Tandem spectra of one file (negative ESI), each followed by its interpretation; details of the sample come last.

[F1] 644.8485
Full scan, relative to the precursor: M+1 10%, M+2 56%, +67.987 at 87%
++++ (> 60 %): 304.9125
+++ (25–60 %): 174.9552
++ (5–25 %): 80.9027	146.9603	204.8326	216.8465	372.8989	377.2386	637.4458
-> Reads as inorganic or metal-containing ion. RT = 12.6 min Collision energy 35.

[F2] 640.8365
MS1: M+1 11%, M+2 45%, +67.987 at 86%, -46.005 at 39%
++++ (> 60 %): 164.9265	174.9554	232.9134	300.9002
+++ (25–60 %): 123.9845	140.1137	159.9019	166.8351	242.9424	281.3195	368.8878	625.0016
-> Reads as inorganic or metal-containing ion. RT = 12.6 min Collision energy 35.

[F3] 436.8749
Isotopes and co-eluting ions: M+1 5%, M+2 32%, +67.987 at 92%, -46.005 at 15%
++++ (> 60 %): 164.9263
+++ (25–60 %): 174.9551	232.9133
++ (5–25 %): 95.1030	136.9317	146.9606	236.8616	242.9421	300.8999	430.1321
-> Reads as inorganic or metal-containing ion. RT = 12.5 min Collision energy 35.

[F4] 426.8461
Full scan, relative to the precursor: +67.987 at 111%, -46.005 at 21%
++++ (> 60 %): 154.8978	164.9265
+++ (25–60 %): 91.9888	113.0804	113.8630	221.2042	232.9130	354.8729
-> Reads as inorganic or metal-containing ion. RT = 12.5 min Collision energy 35.

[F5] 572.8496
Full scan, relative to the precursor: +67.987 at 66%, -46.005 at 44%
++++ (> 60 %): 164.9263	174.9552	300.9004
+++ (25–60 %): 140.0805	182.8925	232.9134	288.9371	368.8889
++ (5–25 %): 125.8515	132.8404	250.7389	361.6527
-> Reads as inorganic or metal-containing ion. RT = 12.5 min Collision energy 35.

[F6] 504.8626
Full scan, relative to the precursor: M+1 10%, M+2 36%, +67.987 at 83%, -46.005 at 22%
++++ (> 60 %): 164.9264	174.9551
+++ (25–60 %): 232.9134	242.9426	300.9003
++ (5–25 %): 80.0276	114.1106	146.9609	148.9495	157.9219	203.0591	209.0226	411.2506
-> Reads as inorganic or metal-containing ion. RT = 12.5 min Collision energy 35.

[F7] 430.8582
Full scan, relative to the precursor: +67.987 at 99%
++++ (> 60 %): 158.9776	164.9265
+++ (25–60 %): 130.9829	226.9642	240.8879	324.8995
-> Reads as inorganic or metal-containing ion. RT = 12.5 min Collision energy 35.

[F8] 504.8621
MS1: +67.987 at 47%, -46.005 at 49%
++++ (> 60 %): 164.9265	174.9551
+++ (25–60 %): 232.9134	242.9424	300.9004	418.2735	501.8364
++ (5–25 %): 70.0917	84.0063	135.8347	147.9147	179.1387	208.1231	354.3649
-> Reads as inorganic or metal-containing ion. RT = 12.5 min Collision energy 35.

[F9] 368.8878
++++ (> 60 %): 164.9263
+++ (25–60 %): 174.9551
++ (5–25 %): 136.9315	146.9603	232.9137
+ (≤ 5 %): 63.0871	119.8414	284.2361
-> Reads as inorganic or metal-containing ion. The spectrum may be mixed. RT = 12.5 min Collision energy 35.

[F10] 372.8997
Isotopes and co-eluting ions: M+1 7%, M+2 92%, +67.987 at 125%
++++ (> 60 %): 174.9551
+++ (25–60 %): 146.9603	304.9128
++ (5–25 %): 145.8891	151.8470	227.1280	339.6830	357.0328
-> Reads as inorganic or metal-containing ion. RT = 12.5 min Collision energy 35.

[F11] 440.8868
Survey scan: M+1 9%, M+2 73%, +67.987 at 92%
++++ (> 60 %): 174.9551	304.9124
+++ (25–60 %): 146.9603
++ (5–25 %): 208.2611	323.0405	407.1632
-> Reads as inorganic or metal-containing ion. This scan alone may not settle the call. RT = 12.5 min Collision energy 35.

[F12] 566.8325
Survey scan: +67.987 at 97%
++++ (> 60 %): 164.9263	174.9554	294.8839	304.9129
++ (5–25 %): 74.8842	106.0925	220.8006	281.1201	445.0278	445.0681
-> Reads as inorganic or metal-containing ion. RT = 12.5 min Collision energy 35.

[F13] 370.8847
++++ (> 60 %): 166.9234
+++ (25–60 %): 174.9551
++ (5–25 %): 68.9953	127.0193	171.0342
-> Reads as inorganic or metal-containing ion. This scan alone may not settle the call. The spectrum may be mixed. RT = 12.6 min Collision energy 35.

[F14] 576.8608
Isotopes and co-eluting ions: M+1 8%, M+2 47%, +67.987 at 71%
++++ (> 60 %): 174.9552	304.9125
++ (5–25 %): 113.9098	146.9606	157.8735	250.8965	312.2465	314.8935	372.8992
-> Reads as inorganic or metal-containing ion. RT = 12.5 min Collision energy 35.

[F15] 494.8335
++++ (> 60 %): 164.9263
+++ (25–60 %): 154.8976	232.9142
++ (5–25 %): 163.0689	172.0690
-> Reads as inorganic or metal-containing ion. The spectrum may be mixed. RT = 12.6 min Collision energy 35.

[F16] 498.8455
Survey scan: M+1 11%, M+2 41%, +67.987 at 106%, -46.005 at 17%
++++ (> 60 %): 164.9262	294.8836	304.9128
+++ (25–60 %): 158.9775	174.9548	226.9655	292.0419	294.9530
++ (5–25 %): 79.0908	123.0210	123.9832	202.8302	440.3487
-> Reads as inorganic or metal-containing ion. RT = 12.5 min Collision energy 35.

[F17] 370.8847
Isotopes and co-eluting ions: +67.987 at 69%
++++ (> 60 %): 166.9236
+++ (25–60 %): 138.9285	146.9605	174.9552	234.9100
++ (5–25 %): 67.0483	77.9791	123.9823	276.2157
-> Reads as inorganic or metal-containing ion. This scan alone may not settle the call. RT = 12.5 min Collision energy 35.

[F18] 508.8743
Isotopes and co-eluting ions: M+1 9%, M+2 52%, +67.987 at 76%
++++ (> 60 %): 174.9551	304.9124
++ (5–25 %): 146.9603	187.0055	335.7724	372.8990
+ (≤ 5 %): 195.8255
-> Reads as inorganic or metal-containing ion. RT = 12.5 min Collision energy 35.

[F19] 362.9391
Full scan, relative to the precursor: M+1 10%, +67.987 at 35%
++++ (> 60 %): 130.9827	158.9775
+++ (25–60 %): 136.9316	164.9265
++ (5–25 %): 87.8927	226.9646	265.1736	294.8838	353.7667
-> Reads as inorganic or metal-containing ion. RT = 12.5 min Collision energy 35.

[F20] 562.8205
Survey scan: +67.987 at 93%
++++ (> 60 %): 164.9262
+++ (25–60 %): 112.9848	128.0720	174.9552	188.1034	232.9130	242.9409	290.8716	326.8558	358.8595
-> Reads as inorganic or metal-containing ion. RT = 12.6 min Collision energy 35.

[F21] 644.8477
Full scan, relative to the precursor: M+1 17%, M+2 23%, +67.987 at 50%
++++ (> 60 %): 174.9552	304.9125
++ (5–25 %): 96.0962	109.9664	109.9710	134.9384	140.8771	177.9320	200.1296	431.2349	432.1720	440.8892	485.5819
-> Reads as inorganic or metal-containing ion. RT = 12.5 min Collision energy 35.

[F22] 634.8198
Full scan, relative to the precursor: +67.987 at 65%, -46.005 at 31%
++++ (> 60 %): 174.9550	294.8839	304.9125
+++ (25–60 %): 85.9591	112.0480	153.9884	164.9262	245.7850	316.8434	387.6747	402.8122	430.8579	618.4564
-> Reads as inorganic or metal-containing ion. RT = 12.6 min Collision energy 35.

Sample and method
Sample origin: Homo sapiens
Mass spectrometer: Obitrap ID-X Tribrid
Study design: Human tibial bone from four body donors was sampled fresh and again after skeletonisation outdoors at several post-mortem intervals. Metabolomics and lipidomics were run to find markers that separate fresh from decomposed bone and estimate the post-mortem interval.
Sample metadata: time: 2-10 days (fresh, pre-placement); material: tibial bone; clinical group: deceased body donor; decomposition stage: Fresh; method: HILIC, negative ESI, metabolomics
Title: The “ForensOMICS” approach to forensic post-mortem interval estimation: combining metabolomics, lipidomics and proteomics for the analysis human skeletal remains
